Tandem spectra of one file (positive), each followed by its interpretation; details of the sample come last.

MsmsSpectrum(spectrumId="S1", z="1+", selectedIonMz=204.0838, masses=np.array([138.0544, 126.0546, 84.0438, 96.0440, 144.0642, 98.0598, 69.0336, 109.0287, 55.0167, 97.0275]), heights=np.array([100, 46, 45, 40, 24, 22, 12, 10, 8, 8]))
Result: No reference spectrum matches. Formula: undetermined. Mass differences fit C2H4O2 to 144.0642. By mass alone: 55.0167 C3H3O+. tR 94 s.

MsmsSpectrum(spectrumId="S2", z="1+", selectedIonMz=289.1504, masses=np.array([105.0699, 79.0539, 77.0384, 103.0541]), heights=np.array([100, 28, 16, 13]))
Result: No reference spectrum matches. Candidate ion formulas, none certain: C11H21N4O5+, score 0.10. By mass alone: 105.0699 C8H9+, 103.0541 C8H7+, 79.0539 C6H7+, 77.0384 C6H5+. tR 115 s.

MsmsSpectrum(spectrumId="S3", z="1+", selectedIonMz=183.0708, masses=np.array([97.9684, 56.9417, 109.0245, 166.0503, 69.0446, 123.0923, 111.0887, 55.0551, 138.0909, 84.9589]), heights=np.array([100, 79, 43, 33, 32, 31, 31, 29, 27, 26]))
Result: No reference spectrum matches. Formula: undetermined. By mass alone: 123.0923 C7H11N2+, 69.0446 C3H5N2+, 55.0551 C4H7+. tR 104 s.

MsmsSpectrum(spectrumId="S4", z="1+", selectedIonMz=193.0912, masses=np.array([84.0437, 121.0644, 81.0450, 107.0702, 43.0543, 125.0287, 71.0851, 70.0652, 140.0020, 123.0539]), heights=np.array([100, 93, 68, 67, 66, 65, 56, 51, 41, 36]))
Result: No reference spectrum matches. Formula: undetermined. Mass differences fit C5H8 to 125.0287. By mass alone: 107.0702 C4H11O3+, 43.0543 C3H7+. tR 104 s.

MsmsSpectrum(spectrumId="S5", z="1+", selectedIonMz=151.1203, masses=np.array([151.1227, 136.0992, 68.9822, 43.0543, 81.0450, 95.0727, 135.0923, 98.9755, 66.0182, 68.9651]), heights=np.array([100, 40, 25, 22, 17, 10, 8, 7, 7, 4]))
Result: Fragment formulas: 135.0923 C8H11N2+, 81.0450 C4H5N2+, 43.0543 C3H7+. Ion C9H15N2+, likely [M+H]+ of C9H14N2; structure open. tR 97 s.
Structure candidates for C9H14N2 [M+H]+, most likely first: 3,5-diethyl-2-methylpyrazine, CCc1cnc(C)c(CC)n1: 0.21 | Diethylmethyl pyrazine, CCc1ncc(C)nc1CC: 0.20 | 2-ethyl-3,5,6-trimethylpyrazine, CCc1nc(C)c(C)nc1C: 0.08 | 2-ethyl-3-propan-2-ylpyrazine, CCc1nccnc1C(C)C: 0.03 | other: 0.48

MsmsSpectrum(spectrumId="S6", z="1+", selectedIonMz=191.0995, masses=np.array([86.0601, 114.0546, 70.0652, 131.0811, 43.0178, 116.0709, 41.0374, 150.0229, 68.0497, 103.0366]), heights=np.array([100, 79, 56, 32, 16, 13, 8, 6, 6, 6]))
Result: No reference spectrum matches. Formula: undetermined. By mass alone: 116.0709 C5H10NO2+, 41.0374 C3H5+. tR 120 s.

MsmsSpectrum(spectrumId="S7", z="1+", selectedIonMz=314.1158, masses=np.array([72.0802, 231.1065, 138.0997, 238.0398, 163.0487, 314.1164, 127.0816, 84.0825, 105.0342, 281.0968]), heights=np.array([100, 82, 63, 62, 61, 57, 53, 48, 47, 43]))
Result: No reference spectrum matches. Formula: undetermined. By mass alone: 72.0802 C4H10N+. tR 129 s.

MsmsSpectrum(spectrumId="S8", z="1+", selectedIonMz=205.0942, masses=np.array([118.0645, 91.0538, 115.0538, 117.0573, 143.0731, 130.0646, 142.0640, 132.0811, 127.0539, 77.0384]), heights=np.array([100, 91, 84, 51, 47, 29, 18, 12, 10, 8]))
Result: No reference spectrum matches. Formula: undetermined. By mass alone: 132.0811 C9H10N+, 91.0538 C7H7+, 77.0384 C6H5+. tR 119 s.

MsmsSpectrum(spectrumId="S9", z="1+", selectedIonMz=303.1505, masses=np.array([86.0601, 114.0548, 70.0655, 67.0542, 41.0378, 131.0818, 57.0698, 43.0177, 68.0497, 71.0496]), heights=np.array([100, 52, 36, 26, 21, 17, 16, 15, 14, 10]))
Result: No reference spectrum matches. Formula: undetermined. By mass alone: 86.0601 C4H8NO+, 70.0655 C4H8N+, 67.0542 C5H7+, 57.0698 C4H9+, 41.0378 C3H5+. tR 121 s.

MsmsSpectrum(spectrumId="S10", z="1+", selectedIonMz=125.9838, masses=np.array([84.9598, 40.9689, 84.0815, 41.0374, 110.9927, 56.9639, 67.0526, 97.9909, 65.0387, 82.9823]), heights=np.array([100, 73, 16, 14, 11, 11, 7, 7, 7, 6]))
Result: Likely inorganic or metal-containing ion. A better scan would help confirm this. tR 100 s.

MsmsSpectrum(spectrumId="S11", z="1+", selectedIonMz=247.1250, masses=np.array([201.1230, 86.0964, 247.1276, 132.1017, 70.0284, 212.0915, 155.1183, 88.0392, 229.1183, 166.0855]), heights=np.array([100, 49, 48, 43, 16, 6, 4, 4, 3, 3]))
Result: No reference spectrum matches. Formula: undetermined. By mass alone: 86.0964 C5H12N+. tR 98 s.

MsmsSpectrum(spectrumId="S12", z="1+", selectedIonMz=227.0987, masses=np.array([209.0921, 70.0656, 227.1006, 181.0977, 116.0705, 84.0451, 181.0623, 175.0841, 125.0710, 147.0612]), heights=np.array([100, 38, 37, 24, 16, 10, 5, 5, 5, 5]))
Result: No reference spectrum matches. Formula: undetermined. By mass alone: 116.0705 C5H10NO2+, 84.0451 C4H6NO+, 70.0656 C4H8N+. tR 101 s.

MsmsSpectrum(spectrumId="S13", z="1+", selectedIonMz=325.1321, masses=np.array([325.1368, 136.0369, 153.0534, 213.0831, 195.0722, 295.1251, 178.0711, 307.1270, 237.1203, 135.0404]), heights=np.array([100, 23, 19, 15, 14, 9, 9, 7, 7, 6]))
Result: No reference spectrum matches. Formula: undetermined. tR 123 s.

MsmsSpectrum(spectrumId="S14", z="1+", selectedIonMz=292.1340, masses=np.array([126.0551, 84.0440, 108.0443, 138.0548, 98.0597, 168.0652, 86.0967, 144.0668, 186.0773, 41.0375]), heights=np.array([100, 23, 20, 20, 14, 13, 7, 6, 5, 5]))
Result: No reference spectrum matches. Formula: undetermined. By mass alone: 126.0551 C6H8NO2+, 86.0967 C5H12N+, 84.0440 C4H6NO+. tR 127 s.

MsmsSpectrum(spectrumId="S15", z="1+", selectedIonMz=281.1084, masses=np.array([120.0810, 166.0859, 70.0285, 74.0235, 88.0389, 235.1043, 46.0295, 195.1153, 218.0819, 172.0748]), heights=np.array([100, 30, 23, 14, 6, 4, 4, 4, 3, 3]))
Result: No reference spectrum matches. Formula: undetermined. By mass alone: 120.0810 C8H10N+, 88.0389 C3H6NO2+, 74.0235 C2H4NO2+, 70.0285 C3H4NO+. tR 123 s.

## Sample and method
Organism or sample type: Penicillium atrosanguineum
Acquired on: 6545 Q-TOF LC/MS
Preparation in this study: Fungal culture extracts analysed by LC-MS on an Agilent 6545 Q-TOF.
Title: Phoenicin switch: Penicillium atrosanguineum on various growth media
